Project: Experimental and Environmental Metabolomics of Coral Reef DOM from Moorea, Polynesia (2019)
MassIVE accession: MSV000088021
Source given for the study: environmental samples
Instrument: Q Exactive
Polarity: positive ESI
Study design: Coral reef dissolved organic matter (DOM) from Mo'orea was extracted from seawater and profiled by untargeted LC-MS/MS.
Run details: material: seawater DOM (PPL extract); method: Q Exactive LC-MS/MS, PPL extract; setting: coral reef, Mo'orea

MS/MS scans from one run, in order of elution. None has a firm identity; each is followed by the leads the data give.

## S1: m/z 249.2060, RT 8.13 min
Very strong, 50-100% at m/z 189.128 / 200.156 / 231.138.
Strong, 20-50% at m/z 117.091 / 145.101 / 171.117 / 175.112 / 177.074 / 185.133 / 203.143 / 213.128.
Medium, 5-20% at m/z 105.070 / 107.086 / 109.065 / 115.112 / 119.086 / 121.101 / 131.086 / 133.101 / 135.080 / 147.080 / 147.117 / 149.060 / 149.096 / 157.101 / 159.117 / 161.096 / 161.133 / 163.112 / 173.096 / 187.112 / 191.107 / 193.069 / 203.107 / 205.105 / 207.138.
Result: Tentative composition C13H29O4+. This scan alone may not settle the call. Much of the strong signal is not assigned to this ion.

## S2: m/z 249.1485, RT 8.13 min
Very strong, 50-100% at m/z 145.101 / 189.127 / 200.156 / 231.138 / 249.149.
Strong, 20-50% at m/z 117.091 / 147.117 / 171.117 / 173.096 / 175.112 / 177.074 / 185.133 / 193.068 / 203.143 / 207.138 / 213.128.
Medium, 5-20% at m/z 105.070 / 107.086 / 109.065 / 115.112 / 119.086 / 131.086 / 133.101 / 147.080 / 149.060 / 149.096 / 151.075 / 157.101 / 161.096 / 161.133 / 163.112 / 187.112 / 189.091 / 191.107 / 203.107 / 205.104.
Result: Ion C15H21O3+, likely [M+H]+ of C15H20O3; structure open.
Annotated peaks: 105.070: C8H9+; 107.086: C8H11+; 109.065: C7H9O+; 115.112: C7H15O+; 117.091: C6H13O2+; 119.086: C9H11+; 131.086: C10H11+; 133.101: C10H13+; 145.101: C11H13+; 147.080: C10H11O+; 147.117: C11H15+; 149.060: C9H9O2+; 149.096: C10H13O+; 151.075: C9H11O2+ loss of C6H10O; 157.101: C12H13+ loss of C3H8O3; 161.096: C11H13O+ loss of C4H8O2; 161.133: C12H17+ loss of C3H4O3; 163.112: C11H15O+ loss of C4H6O2; 171.117: C13H15+ loss of C2H6O3; 173.096: C12H13O+ loss of C3H8O2; 175.112: C12H15O+ loss of C3H6O2; 185.133: C14H17+ loss of CH2O2 + H2O; 187.112: C13H15O+ loss of C2H6O2; 189.091: C12H13O2+ loss of C3H8O; 189.127: C13H17O+ loss of C2H4O2; 191.107: C12H15O2+ loss of C3H6O; 203.107: C13H15O2+ loss of C2H6O; 203.143: C14H19O+ loss of CH2O2; 207.138: C13H19O2+ loss of C2H2O; 213.128: C15H17O+ loss of 2 H2O; 231.138: C15H19O2+ loss of H2O; 249.149: C15H21O3+ (precursor)

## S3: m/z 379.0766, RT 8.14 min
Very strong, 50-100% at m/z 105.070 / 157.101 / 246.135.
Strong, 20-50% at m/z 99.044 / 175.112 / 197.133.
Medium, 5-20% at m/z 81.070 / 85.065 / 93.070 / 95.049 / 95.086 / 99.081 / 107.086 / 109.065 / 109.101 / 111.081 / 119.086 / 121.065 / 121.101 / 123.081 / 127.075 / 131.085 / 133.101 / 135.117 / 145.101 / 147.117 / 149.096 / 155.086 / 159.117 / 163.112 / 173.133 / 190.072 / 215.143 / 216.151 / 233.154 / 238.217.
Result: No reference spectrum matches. No confident formula. Fragments with one fitting formula: 173.133 C13H17+, 163.112 C11H15O+, 159.117 C12H15+, 157.101 C12H13+, 155.086 C12H11+, 149.096 C10H13O+, 147.117 C11H15+, 145.101 C11H13+, 135.117 C10H15+, 133.101 C10H13+, 131.085 C10H11+, 127.075 C7H11O2+, 123.081 C8H11O+, 121.101 C9H13+, 121.065 C8H9O+, 119.086 C9H11+, 111.081 C7H11O+, 109.101 C8H13+, 109.065 C7H9O+, 107.086 C8H11+, 105.070 C8H9+, 99.081 C6H11O+, 99.044 C5H7O2+, 95.086 C7H11+, 95.049 C6H7O+, 93.070 C7H9+, 85.065 C5H9O+, 81.070 C6H9+.
